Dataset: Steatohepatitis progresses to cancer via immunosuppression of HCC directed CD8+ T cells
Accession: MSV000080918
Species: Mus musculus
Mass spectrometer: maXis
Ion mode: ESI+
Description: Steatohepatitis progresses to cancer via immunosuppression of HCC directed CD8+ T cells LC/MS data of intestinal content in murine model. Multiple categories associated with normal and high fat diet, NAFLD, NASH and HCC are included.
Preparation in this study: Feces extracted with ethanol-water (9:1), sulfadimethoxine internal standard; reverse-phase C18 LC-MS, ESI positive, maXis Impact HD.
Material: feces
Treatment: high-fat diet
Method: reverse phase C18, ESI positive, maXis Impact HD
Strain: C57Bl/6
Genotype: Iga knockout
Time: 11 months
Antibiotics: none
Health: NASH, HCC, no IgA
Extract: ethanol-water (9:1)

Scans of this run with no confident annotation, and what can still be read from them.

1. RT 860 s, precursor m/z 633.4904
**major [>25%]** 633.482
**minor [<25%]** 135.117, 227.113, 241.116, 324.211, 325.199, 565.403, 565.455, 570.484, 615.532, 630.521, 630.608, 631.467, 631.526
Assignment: Small ions: 135.117 C10H15+.

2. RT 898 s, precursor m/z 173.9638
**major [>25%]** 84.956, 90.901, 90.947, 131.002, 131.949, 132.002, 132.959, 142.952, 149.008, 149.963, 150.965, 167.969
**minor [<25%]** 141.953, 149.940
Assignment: Reads as inorganic or metal-containing ion.

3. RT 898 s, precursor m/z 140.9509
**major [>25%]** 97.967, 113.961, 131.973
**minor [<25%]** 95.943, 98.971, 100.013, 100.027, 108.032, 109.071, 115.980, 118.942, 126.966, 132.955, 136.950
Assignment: Reads as inorganic or metal-containing ion.

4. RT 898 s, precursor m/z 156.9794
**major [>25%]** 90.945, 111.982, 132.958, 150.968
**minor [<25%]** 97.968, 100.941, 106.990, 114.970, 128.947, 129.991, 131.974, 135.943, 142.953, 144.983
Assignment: Reads as inorganic or metal-containing ion.

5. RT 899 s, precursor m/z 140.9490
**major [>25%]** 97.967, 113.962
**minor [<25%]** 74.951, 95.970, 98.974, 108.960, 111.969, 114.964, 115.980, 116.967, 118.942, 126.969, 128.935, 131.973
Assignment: Reads as inorganic or metal-containing ion.

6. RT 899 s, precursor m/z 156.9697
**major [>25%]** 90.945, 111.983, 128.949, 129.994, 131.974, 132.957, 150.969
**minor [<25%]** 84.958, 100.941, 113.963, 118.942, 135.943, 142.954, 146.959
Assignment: Reads as inorganic or metal-containing ion.
